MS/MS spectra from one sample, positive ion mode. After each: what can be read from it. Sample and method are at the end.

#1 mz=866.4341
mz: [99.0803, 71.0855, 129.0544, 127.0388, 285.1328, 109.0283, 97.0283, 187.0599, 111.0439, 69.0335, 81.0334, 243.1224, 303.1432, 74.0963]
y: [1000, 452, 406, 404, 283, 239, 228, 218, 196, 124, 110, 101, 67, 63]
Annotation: Fragments with one fitting formula: 129.0544 C6H9O3+, 127.0388 C6H7O3+, 111.0439 C6H7O2+, 109.0283 C6H5O2+, 99.0803 C6H11O+, 97.0283 C5H5O2+, 81.0334 C5H5O+, 74.0963 C4H12N+, 71.0855 C5H11+, 69.0335 C4H5O+. Observed at 7.2 min.

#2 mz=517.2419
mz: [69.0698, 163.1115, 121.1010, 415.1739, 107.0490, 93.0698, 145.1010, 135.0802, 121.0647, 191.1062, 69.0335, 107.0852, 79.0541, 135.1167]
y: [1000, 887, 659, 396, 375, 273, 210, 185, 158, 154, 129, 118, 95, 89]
annotation: ["C5H9+", "C11H15O+", "C9H13+", "C23H27O7+", "C7H7O+", "C7H9+", "C11H13+", "C9H11O+", "C8H9O+", "C12H15O2+", "C4H5O+", "C8H11+", "C6H7+", "C10H15+"]
Annotation: C28H37O9+; most likely C28H36O9 as [M+H]+. No structure assigned. Estimated probability 0.78. Observed at 7.2 min.

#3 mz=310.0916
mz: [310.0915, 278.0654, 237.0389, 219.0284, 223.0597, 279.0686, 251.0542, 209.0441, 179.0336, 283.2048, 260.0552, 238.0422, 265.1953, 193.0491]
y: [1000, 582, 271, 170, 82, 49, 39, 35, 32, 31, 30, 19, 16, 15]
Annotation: Losses from the precursor: CH4O to 278.0654, C3H9NO2 to 219.0284. Formula candidates: C14H16NO7+, score 0.85. Assuming C14H16NO7+: fragment formulas: 278.0654 C13H12NO6+, 260.0552 C13H10NO5+, 251.0542 C12H11O6+, 237.0389 C11H9O6+, 223.0597 C11H11O5+, 219.0284 C11H7O5+, 209.0441 C10H9O5+, 179.0336 C9H7O4+. Observed at 7.2 min.

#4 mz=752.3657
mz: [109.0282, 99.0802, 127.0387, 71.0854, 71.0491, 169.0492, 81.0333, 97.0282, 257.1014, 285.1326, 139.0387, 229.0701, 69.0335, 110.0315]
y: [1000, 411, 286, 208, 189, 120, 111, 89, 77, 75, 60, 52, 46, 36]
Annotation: Fragments with one fitting formula: 139.0387 C7H7O3+, 127.0387 C6H7O3+, 109.0282 C6H5O2+, 99.0802 C6H11O+, 97.0282 C5H5O2+, 81.0333 C5H5O+, 71.0854 C5H11+, 71.0491 C4H7O+. Formula candidates: C34H58NO17+, score 0.15. Observed at 7.0 min.

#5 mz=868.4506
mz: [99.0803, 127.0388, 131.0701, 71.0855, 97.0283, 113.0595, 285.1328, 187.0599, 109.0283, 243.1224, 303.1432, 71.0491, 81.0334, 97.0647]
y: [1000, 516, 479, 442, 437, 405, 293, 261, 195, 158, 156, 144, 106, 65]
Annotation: Fragments with one fitting formula: 131.0701 C6H11O3+, 127.0388 C6H7O3+, 113.0595 C6H9O2+, 109.0283 C6H5O2+, 99.0803 C6H11O+, 97.0647 C6H9O+, 97.0283 C5H5O2+, 81.0334 C5H5O+, 71.0855 C5H11+, 71.0491 C4H7O+. Observed at 7.1 min.

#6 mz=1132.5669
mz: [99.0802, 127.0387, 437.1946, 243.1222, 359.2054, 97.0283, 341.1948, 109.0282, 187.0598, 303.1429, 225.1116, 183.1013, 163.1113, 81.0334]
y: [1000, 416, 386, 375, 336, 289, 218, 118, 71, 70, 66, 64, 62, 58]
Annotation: Fragments with one fitting formula: 163.1113 C11H15O+, 127.0387 C6H7O3+, 109.0282 C6H5O2+, 99.0802 C6H11O+, 97.0283 C5H5O2+, 81.0334 C5H5O+. Observed at 6.5 min.

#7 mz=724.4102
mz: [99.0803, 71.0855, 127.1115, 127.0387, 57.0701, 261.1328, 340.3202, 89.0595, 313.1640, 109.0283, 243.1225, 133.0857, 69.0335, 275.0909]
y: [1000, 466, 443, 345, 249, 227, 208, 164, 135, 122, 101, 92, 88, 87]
annotation: ["C6H11O+", "C5H11+", "C8H15O+", "C6H7O3+", "C4H9+", "C12H21O6+", "C21H42NO2+", "C4H9O2+", "C16H25O6+", "C6H5O2+", "C12H19O5+", "C6H13O3+", "C4H5O+", "C15H15O5+"]
Annotation: Tentative composition C34H62NO15+. Likely class: Saccharolipids. Estimated probability 0.74. Observed at 6.8 min.

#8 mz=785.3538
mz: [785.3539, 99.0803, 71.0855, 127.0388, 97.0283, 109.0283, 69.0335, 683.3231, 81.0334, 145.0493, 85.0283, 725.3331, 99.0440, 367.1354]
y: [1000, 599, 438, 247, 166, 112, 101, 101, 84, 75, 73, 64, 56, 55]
annotation: ["C36H58NaO17+ (precursor)", "C6H11O+", "C5H11+", "C6H7O3+", "C5H5O2+", "C6H5O2+", "C4H5O+", "C32H52NaO14+", "C5H5O+", "C6H9O4+", "C4H5O2+", "C34H54NaO15+ (C2H4O2 lost)", "C5H7O2+", "C16H24NaO8+"]
Annotation: C36H58NaO17+; most likely C36H58O17 as [M+Na]+. No structure assigned. Estimated probability 0.78. Observed at 6.7 min.

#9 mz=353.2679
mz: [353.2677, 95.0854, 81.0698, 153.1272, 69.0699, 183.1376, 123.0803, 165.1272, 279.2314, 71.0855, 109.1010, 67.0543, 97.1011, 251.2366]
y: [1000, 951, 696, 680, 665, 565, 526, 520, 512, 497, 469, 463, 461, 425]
annotation: ["C21H37O4+ (precursor)", "C7H11+", "C6H9+", "C10H17O+", "C5H9+", "C11H19O2+", "C8H11O+", "C11H17O+", "C18H31O2+ (C3H6O2 lost)", "C5H11+", "C8H13+", "C5H7+", "C7H13+", "C17H31O+"]
Annotation: Tentatively the lipid MG 18:2;O (C21H38O5, [M+H-H2O]+). Estimated probability 0.50. Observed at 6.6 min.

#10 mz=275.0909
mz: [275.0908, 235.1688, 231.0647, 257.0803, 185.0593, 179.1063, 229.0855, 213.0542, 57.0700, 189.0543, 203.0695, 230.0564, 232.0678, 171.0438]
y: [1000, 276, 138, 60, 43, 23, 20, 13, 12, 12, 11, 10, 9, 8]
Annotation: C15H15O5+; most likely C15H14O5 as [M+H]+. No structure assigned. Observed at 6.5 min.

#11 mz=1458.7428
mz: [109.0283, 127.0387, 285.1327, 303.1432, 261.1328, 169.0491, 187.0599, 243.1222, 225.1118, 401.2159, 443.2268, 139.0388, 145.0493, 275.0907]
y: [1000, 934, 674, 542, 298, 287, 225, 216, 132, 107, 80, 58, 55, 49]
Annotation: Fragments with one fitting formula: 145.0493 C6H9O4+, 139.0388 C7H7O3+, 127.0387 C6H7O3+, 109.0283 C6H5O2+. Observed at 6.7 min.

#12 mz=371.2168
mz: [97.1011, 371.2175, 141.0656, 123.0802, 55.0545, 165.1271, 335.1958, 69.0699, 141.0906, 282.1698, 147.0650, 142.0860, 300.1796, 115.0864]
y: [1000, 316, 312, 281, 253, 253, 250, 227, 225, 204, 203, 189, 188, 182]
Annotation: Losses from the precursor: 2 H2O to 335.1958. Formula candidates: C18H31N2O6+, score 0.78. If right, neutral C18H30N2O6, [M+H]+. Assuming C18H31N2O6+: main product ions: 335.1958 C18H27N2O4+, 300.1796 C15H26NO5+, 282.1698 C15H24NO4+, 165.1271 C11H17O+, 147.0650 C6H11O4+, 142.0860 C7H12NO2+, 141.0906 C8H13O2+, 141.0656 C6H9N2O2+, 123.0802 C8H11O+, 115.0864 C5H11N2O+, 97.1011 C7H13+, 69.0699 C5H9+, 55.0545 C4H7+. Observed at 6.7 min.

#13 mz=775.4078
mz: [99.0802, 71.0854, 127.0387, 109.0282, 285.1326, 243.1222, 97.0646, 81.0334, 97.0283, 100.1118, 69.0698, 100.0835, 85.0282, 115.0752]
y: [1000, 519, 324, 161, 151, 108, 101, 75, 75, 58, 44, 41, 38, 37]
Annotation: Fragments with one fitting formula: 127.0387 C6H7O3+, 109.0282 C6H5O2+, 100.1118 C6H14N+, 99.0802 C6H11O+, 97.0646 C6H9O+, 97.0283 C5H5O2+, 81.0334 C5H5O+, 71.0854 C5H11+. Observed at 6.9 min.

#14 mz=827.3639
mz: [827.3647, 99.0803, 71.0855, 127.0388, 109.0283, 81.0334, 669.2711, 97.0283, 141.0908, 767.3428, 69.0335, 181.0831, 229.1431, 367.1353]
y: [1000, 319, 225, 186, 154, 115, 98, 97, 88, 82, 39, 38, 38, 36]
annotation: ["C38H60NaO18+ (precursor)", "C6H11O+", "C5H11+", "C6H7O3+", "C6H5O2+", "C5H5O+", "C30H46NaO15+", "C5H5O2+", "C8H13O2+", "C36H56NaO16+ (C2H4O2 lost)", "C4H5O+", "C8H14NaO3+", "C12H21O4+", "C16H24NaO8+"]
Annotation: Tentative composition C38H60NaO18+. Estimated probability 0.51. Observed at 7.3 min.

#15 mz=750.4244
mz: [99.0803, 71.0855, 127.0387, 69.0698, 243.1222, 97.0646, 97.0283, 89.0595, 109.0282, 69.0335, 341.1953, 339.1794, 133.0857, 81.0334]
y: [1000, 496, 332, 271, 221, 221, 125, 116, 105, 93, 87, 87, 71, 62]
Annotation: Fragments with one fitting formula: 133.0857 C6H13O3+, 127.0387 C6H7O3+, 109.0282 C6H5O2+, 99.0803 C6H11O+, 97.0646 C6H9O+, 97.0283 C5H5O2+, 89.0595 C4H9O2+, 81.0334 C5H5O+, 71.0855 C5H11+, 69.0698 C5H9+, 69.0335 C4H5O+. Observed at 7.0 min.

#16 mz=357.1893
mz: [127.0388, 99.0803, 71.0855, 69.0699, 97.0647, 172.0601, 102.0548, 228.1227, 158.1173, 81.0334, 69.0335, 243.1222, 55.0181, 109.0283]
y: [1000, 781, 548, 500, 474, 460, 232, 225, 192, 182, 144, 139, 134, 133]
annotation: ["C6H7O3+", "C6H11O+", "C5H11+", "C5H9+", "C6H9O+", null, null, null, null, "C5H5O+", "C4H5O+", "C12H19O5+", "C3H3O+", "C6H5O2+"]
Annotation: Tentative composition C18H29O7+. This ion alone may not settle the call. Estimated probability 0.66. Observed at 6.9 min.

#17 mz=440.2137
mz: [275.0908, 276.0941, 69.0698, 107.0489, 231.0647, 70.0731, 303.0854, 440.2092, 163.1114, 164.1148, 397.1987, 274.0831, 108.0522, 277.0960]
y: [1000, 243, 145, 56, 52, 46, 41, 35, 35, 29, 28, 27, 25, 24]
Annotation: Fragments with one fitting formula: 107.0489 C7H7O+, 69.0698 C5H9+. Observed at 6.5 min.

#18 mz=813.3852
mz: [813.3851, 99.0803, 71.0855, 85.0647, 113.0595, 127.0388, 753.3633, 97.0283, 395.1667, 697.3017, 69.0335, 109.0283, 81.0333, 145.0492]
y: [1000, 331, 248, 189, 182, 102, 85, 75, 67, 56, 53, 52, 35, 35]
annotation: ["C38H62NaO17+ (precursor)", "C6H11O+", "C5H11+", "C5H9O+", "C6H9O2+", "C6H7O3+", "C36H58NaO15+ (C2H4O2 lost)", "C5H5O2+", "C18H28NaO8+", "C32H50NaO15+", "C4H5O+", "C6H5O2+", "C5H5O+", "C6H9O4+"]
Annotation: C38H62NaO17+; most likely C38H62O17 as [M+Na]+. No structure assigned. Estimated probability 0.73. Observed at 6.8 min.

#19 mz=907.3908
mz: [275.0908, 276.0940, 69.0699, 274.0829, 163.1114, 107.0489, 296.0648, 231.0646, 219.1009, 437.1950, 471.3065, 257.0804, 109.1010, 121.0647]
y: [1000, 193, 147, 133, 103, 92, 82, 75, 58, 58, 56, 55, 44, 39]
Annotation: Fragments with one fitting formula: 163.1114 C11H15O+, 107.0489 C7H7O+, 69.0699 C5H9+. Observed at 6.5 min.

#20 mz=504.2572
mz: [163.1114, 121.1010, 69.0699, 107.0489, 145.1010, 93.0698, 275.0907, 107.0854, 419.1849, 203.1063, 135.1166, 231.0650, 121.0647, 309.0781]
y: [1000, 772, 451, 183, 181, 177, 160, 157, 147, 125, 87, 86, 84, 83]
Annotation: Fragments with one fitting formula: 163.1114 C11H15O+, 145.1010 C11H13+, 135.1166 C10H15+, 121.1010 C9H13+, 121.0647 C8H9O+, 107.0854 C8H11+, 107.0489 C7H7O+, 93.0698 C7H9+, 69.0699 C5H9+. Formula candidates: C27H38NO8+, score 0.21. Observed at 6.5 min.

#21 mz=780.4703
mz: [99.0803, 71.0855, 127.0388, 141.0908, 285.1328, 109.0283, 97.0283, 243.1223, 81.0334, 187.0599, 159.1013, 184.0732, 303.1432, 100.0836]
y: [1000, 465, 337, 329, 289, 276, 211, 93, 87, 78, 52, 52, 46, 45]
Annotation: Fragments with one fitting formula: 159.1013 C8H15O3+, 141.0908 C8H13O2+, 127.0388 C6H7O3+, 109.0283 C6H5O2+, 99.0803 C6H11O+, 97.0283 C5H5O2+, 81.0334 C5H5O+, 71.0855 C5H11+. Observed at 7.1 min.

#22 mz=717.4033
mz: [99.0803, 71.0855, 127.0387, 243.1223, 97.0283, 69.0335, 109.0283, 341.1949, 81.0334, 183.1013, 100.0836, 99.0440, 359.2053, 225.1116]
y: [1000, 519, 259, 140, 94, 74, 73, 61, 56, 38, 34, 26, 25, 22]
annotation: ["C6H11O+", "C5H11+", "C6H7O3+", "C12H19O5+", "C5H5O2+", "C4H5O+", "C6H5O2+", "C18H29O6+", "C5H5O+", null, null, null, null, null]
Annotation: Tentative composition C36H61O14+. Estimated probability 0.58. Observed at 7.1 min.

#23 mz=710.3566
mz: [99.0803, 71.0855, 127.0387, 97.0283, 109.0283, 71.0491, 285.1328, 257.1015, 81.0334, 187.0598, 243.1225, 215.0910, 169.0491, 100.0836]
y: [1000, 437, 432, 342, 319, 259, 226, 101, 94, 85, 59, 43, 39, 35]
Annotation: Fragments with one fitting formula: 127.0387 C6H7O3+, 109.0283 C6H5O2+, 99.0803 C6H11O+, 97.0283 C5H5O2+, 81.0334 C5H5O+, 71.0855 C5H11+, 71.0491 C4H7O+. Observed at 6.5 min.

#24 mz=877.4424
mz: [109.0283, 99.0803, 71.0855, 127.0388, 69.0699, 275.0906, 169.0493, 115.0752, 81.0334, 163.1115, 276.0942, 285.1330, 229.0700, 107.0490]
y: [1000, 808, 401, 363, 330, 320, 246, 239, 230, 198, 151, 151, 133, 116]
annotation: ["C6H5O2+", "C6H11O+", "C5H11+", "C6H7O3+", "C5H9+", "C15H15O5+", "C8H9O4+", "C6H11O2+", "C5H5O+", "C11H15O+", null, "C14H21O6+", "C10H13O6+", "C7H7O+"]
Annotation: Tentative composition C42H69O19+. Estimated probability 0.67. Observed at 7.4 min.

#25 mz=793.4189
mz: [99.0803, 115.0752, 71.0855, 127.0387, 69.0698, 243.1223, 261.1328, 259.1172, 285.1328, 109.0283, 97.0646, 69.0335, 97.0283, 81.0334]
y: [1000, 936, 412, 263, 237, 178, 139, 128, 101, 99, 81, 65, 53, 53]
annotation: ["C6H11O+", "C6H11O2+", "C5H11+", "C6H7O3+", "C5H9+", "C12H19O5+", "C12H21O6+", "C12H19O6+", "C14H21O6+", "C6H5O2+", "C6H9O+", "C4H5O+", "C5H5O2+", "C5H5O+"]
Annotation: Tentative composition C38H65O17+. This ion alone may not settle the call. Estimated probability 0.74. Observed at 6.5 min.

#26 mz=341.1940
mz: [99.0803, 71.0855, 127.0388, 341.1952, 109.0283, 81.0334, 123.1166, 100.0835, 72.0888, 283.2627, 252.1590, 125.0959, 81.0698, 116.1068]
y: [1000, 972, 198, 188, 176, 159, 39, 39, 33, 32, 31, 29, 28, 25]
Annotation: Fragments with one fitting formula: 127.0388 C6H7O3+, 109.0283 C6H5O2+, 99.0803 C6H11O+, 81.0334 C5H5O+, 71.0855 C5H11+. Formula candidates: C18H29O6+, score 0.18. Observed at 7.1 min.

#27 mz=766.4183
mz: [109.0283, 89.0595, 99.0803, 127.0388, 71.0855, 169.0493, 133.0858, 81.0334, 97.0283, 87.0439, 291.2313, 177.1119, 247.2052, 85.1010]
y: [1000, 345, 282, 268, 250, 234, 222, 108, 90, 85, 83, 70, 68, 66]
annotation: ["C6H5O2+", "C4H9O2+", "C6H11O+", "C6H7O3+", "C5H11+", "C8H9O4+", "C6H13O3+", "C5H5O+", "C5H5O2+", "C4H7O2+", "C19H31O2+", "C8H17O4+", "C17H27O+", "C6H13+"]
Annotation: Tentative composition C36H64NO16+. Estimated probability 0.64. Observed at 7.0 min.

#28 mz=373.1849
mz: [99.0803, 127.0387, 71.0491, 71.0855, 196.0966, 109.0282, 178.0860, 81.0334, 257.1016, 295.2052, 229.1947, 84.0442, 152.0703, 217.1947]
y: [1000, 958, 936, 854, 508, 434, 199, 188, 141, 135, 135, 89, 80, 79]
annotation: ["C6H11O+", "C6H7O3+", "C4H7O+", "C5H11+", null, "C6H5O2+", null, "C5H5O+", "C12H17O6+", null, null, null, null, "C16H25+"]
Annotation: Tentative composition C18H29O8+. Estimated probability 0.59. Observed at 7.3 min.

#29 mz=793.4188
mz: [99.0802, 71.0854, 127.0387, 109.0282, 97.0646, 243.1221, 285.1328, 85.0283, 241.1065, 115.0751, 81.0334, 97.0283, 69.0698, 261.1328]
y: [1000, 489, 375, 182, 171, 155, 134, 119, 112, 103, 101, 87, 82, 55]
annotation: ["C6H11O+", "C5H11+", "C6H7O3+", "C6H5O2+", "C6H9O+", "C12H19O5+", "C14H21O6+", "C4H5O2+", "C12H17O5+", "C6H11O2+", "C5H5O+", "C5H5O2+", "C5H9+", "C12H21O6+"]
Annotation: Tentative composition C38H65O17+. This ion alone may not settle the call. Estimated probability 0.72. Observed at 6.9 min.

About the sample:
Source: Alternaria
Instrument: Q Exactive
Study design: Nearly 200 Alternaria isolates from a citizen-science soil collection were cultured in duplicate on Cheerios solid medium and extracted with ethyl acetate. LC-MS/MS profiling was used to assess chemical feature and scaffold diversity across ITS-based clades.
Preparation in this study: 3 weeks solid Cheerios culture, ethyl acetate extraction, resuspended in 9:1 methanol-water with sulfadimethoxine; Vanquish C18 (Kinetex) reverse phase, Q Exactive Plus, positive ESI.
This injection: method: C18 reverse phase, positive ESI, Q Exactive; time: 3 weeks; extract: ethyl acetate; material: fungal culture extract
Data set: Chemical and Genetic Fungal Diversity
